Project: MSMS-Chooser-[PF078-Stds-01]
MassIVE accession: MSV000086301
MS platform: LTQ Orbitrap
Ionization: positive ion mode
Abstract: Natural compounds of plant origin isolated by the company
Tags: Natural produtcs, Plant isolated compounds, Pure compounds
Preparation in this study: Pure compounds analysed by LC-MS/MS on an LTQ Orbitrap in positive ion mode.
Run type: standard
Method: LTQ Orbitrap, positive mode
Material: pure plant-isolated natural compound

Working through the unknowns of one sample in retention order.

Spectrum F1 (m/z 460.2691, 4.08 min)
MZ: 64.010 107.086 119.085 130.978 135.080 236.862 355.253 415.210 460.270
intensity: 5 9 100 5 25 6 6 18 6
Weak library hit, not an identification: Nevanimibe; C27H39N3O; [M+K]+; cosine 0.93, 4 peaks. Losses from the precursor: C2H7N to 415.210. Low-mass fragments fit 119.085 C9H11+, 107.086 C8H11+.

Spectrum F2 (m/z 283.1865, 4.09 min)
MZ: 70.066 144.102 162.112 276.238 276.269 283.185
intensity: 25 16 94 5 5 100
ann: [C4H8N+] [C7H14NO2+] [C7H16NO3+ from *CCCNC(CO)(CO)CO] - - [precursor]
[M+H]+ of C11H26N2O6, probably Bis-tris propane, OCC(CO)(CO)NCCCNC(CO)(CO)CO. Likely class: Organonitrogen compounds.
Chance of each structure for C11H26N2O6 [M+H]+: Bis-tris propane, OCC(CO)(CO)NCCCNC(CO)(CO)CO 73%; something else 27%

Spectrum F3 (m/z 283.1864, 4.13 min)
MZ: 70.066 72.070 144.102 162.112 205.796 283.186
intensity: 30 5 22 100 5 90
ann: [C4H8N+] - [C7H14NO2+] [C7H16NO3+ from *CCCNC(CO)(CO)CO] - [precursor]
[M+H]+ of C11H26N2O6, probably Bis-tris propane, OCC(CO)(CO)NCCCNC(CO)(CO)CO. Likely class: Organonitrogen compounds.
Chance of each structure for C11H26N2O6 [M+H]+: Bis-tris propane, OCC(CO)(CO)NCCCNC(CO)(CO)CO 73%; something else 27%

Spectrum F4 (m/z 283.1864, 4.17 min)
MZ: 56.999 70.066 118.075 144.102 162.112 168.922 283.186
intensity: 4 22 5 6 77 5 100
ann: - [C4H8N+] - [C7H14NO2+] [C7H16NO3+ from *CCCNC(CO)(CO)CO] - [precursor]
[M+H]+ of C11H26N2O6, probably Bis-tris propane, OCC(CO)(CO)NCCCNC(CO)(CO)CO.
Chance of each structure for C11H26N2O6 [M+H]+: Bis-tris propane, OCC(CO)(CO)NCCCNC(CO)(CO)CO 72%; something else 28%

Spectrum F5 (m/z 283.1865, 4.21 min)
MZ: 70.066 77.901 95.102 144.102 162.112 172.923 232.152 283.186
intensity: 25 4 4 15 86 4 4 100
ann: [C4H8N+] - - [C7H14NO2+] [C7H16NO3+ from *CCCNC(CO)(CO)CO] - - [precursor]
[M+H]+ of C11H26N2O6, probably Bis-tris propane, OCC(CO)(CO)NCCCNC(CO)(CO)CO. Likely class: Organonitrogen compounds.
Chance of each structure for C11H26N2O6 [M+H]+: Bis-tris propane, OCC(CO)(CO)NCCCNC(CO)(CO)CO 72%; something else 28%

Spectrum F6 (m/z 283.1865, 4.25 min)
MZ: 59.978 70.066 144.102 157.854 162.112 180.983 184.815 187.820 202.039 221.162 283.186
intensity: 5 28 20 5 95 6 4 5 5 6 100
ann: - [C4H8N+] [C7H14NO2+] - [C7H16NO3+ from *CCCNC(CO)(CO)CO] - - - - - [precursor]
[M+H]+ of C11H26N2O6, probably Bis-tris propane, OCC(CO)(CO)NCCCNC(CO)(CO)CO.
Chance of each structure for C11H26N2O6 [M+H]+: Bis-tris propane, OCC(CO)(CO)NCCCNC(CO)(CO)CO 71%; something else 29%

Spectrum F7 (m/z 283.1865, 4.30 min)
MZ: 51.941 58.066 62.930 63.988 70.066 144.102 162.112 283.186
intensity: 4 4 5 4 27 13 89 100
ann: - [C3H8N+] - - [C4H8N+] [C7H14NO2+] [C7H16NO3+ from *CCCNC(CO)(CO)CO] [precursor]
[M+H]+ of C11H26N2O6, probably Bis-tris propane, OCC(CO)(CO)NCCCNC(CO)(CO)CO.
Chance of each structure for C11H26N2O6 [M+H]+: Bis-tris propane, OCC(CO)(CO)NCCCNC(CO)(CO)CO 72%; something else 28%

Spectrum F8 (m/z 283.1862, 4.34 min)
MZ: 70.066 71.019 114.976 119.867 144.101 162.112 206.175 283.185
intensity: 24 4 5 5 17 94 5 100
ann: [C4H8N+] - - - [C7H14NO2+] [C7H16NO3+ from *CCCNC(CO)(CO)CO] [C10H24NO3+ (CH3NO3 lost)] [precursor]
[M+H]+ of C11H26N2O6, probably Bis-tris propane, OCC(CO)(CO)NCCCNC(CO)(CO)CO. Likely class: Organonitrogen compounds.
Chance of each structure for C11H26N2O6 [M+H]+: Bis-tris propane, OCC(CO)(CO)NCCCNC(CO)(CO)CO 72%; something else 28%

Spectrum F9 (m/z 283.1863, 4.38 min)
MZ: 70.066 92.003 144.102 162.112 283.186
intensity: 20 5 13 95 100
ann: [C4H8N+] - [C7H14NO2+] [C7H16NO3+ from *CCCNC(CO)(CO)CO] [precursor]
[M+H]+ of C11H26N2O6, probably Bis-tris propane, OCC(CO)(CO)NCCCNC(CO)(CO)CO. Likely class: Organonitrogen compounds.
Chance of each structure for C11H26N2O6 [M+H]+: Bis-tris propane, OCC(CO)(CO)NCCCNC(CO)(CO)CO 73%; something else 27%

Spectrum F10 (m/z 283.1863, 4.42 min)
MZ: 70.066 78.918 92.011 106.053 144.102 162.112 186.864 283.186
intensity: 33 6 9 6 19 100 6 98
ann: [C4H8N+] - - - [C7H14NO2+] [C7H16NO3+ from *CCCNC(CO)(CO)CO] - [precursor]
[M+H]+ of C11H26N2O6, probably Bis-tris propane, OCC(CO)(CO)NCCCNC(CO)(CO)CO.
Chance of each structure for C11H26N2O6 [M+H]+: Bis-tris propane, OCC(CO)(CO)NCCCNC(CO)(CO)CO 72%; something else 28%

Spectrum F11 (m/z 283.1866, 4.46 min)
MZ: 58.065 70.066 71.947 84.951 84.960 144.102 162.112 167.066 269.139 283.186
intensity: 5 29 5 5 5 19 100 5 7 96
ann: [C3H8N+] [C4H8N+] - - - [C7H14NO2+] [C7H16NO3+ from *CCCNC(CO)(CO)CO] [C4H11N2O5+] - [precursor]
[M+H]+ of C11H26N2O6, probably Bis-tris propane, OCC(CO)(CO)NCCCNC(CO)(CO)CO. Likely class: Organonitrogen compounds.
Chance of each structure for C11H26N2O6 [M+H]+: Bis-tris propane, OCC(CO)(CO)NCCCNC(CO)(CO)CO 72%; something else 28%

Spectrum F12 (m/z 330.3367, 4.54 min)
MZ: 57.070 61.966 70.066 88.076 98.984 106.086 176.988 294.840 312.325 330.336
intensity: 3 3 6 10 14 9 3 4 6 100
ann: [C4H9+] - - - - - - - [C20H42NO+ (H2O lost)] [precursor]
Ion formula C20H44NO2+; adduct and structure open.

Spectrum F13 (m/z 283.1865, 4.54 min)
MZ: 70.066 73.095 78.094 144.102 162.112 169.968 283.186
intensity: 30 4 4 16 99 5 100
ann: [C4H8N+] - - [C7H14NO2+] [C7H16NO3+ from *CCCNC(CO)(CO)CO] - [precursor]
[M+H]+ of C11H26N2O6, probably Bis-tris propane, OCC(CO)(CO)NCCCNC(CO)(CO)CO. Likely class: Organonitrogen compounds.
Chance of each structure for C11H26N2O6 [M+H]+: Bis-tris propane, OCC(CO)(CO)NCCCNC(CO)(CO)CO 73%; something else 27%

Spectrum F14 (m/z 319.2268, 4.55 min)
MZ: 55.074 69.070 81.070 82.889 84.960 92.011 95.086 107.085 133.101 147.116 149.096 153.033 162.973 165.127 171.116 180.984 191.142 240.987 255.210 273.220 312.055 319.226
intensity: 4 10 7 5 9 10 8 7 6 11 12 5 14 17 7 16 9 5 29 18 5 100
ann: - [C5H9+] [C6H9+] - - - [C7H11+] [C8H11+] [C10H13+] [C11H15+] [C10H13O+] - - [C11H17O+] [C13H15+] - [C13H19O+] - [C19H27+ (CH2O2 + H2O lost)] [C19H29O+ (CH2O2 lost)] - [precursor]
Ion C20H31O3+, likely [M+H]+ of C20H30O3; structure open.
Chance of each structure for C20H30O3 [M+H]+: Steviol, C=C1CC23CCC4C(C)(C(=O)O)CCCC4(C)C2CCC1(O)C3 10%; C=C1C(=O)C2(C)CCC3C(C)(C(=O)O)CCCC3(C)C2CC1C 4%; 7alpha-Hydroxykaur-16-en-19-oic acid, C=C1CC23CC1CCC2C1(C)CCCC(C)(C(=O)O)C1CC3O 4%; something else 82%

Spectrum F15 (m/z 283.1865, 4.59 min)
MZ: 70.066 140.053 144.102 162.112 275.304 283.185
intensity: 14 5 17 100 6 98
ann: [C4H8N+] - [C7H14NO2+] [C7H16NO3+ from *CCCNC(CO)(CO)CO] - [precursor]
[M+H]+ of C11H26N2O6, probably Bis-tris propane, OCC(CO)(CO)NCCCNC(CO)(CO)CO.
Chance of each structure for C11H26N2O6 [M+H]+: Bis-tris propane, OCC(CO)(CO)NCCCNC(CO)(CO)CO 73%; something else 27%

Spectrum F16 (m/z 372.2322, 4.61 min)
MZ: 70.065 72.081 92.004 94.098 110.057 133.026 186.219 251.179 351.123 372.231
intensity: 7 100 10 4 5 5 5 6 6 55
ann: [C4H8N+] [C4H10N+] - - - - - [C19H23+] - [precursor]
[M+H]+ of C26H29NO; best candidate, uncertain: tamoxifen, CCC(=C(c1ccccc1)c1ccc(OCCN(C)C)cc1)c1ccccc1. Likely class: Stilbenes.
Chance of each structure for C26H29NO [M+H]+: tamoxifen, CCC(=C(c1ccccc1)c1ccc(OCCN(C)C)cc1)c1ccccc1 66%; CCC(=C(c1ccccc1)c1ccccc1)c1cccc(OCCN(C)C)c1 4%; CCC(=C(c1ccccc1)c1ccccc1OCCN(C)C)c1ccccc1 3%; something else 27%

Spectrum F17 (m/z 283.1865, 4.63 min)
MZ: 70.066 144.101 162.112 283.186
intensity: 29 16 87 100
ann: [C4H8N+] [C7H14NO2+] [C7H16NO3+ from *CCCNC(CO)(CO)CO] [precursor]
[M+H]+ of C11H26N2O6, probably Bis-tris propane, OCC(CO)(CO)NCCCNC(CO)(CO)CO.
Chance of each structure for C11H26N2O6 [M+H]+: Bis-tris propane, OCC(CO)(CO)NCCCNC(CO)(CO)CO 73%; something else 27%

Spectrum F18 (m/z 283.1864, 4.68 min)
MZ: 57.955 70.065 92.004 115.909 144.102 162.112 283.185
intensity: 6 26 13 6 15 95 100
ann: - [C4H8N+] - - [C7H14NO2+] [C7H16NO3+ from *CCCNC(CO)(CO)CO] [precursor]
[M+H]+ of C11H26N2O6, probably Bis-tris propane, OCC(CO)(CO)NCCCNC(CO)(CO)CO. Likely class: Organonitrogen compounds.
Chance of each structure for C11H26N2O6 [M+H]+: Bis-tris propane, OCC(CO)(CO)NCCCNC(CO)(CO)CO 72%; something else 28%

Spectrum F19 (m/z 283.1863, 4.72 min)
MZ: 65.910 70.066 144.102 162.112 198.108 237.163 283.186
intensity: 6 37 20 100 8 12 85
ann: - [C4H8N+] [C7H14NO2+] [C7H16NO3+ from *CCCNC(CO)(CO)CO] - - [precursor]
[M+H]+ of C11H26N2O6, probably Bis-tris propane, OCC(CO)(CO)NCCCNC(CO)(CO)CO. Likely class: Organonitrogen compounds.
Chance of each structure for C11H26N2O6 [M+H]+: Bis-tris propane, OCC(CO)(CO)NCCCNC(CO)(CO)CO 72%; something else 28%

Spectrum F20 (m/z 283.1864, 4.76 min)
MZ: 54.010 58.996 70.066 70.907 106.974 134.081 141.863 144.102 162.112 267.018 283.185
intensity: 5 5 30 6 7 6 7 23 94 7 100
ann: - - [C4H8N+] - - [C5H12NO3+ from *CNC(CO)(CO)CO] - [C7H14NO2+] [C7H16NO3+ from *CCCNC(CO)(CO)CO] - [precursor]
[M+H]+ of C11H26N2O6, probably Bis-tris propane, OCC(CO)(CO)NCCCNC(CO)(CO)CO. Likely class: Organonitrogen compounds.
Chance of each structure for C11H26N2O6 [M+H]+: Bis-tris propane, OCC(CO)(CO)NCCCNC(CO)(CO)CO 71%; something else 29%

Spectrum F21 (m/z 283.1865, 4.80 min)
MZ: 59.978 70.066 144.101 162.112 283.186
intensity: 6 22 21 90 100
ann: - [C4H8N+] [C7H14NO2+] [C7H16NO3+ from *CCCNC(CO)(CO)CO] [precursor]
[M+H]+ of C11H26N2O6, probably Bis-tris propane, OCC(CO)(CO)NCCCNC(CO)(CO)CO. Likely class: Organonitrogen compounds.
Chance of each structure for C11H26N2O6 [M+H]+: Bis-tris propane, OCC(CO)(CO)NCCCNC(CO)(CO)CO 73%; something else 27%

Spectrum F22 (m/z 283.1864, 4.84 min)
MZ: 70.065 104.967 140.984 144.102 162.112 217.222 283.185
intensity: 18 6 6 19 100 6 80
ann: [C4H8N+] - - [C7H14NO2+] [C7H16NO3+ from *CCCNC(CO)(CO)CO] - [precursor]
[M+H]+ of C11H26N2O6, probably Bis-tris propane, OCC(CO)(CO)NCCCNC(CO)(CO)CO. Likely class: Organonitrogen compounds.
Chance of each structure for C11H26N2O6 [M+H]+: Bis-tris propane, OCC(CO)(CO)NCCCNC(CO)(CO)CO 72%; something else 28%
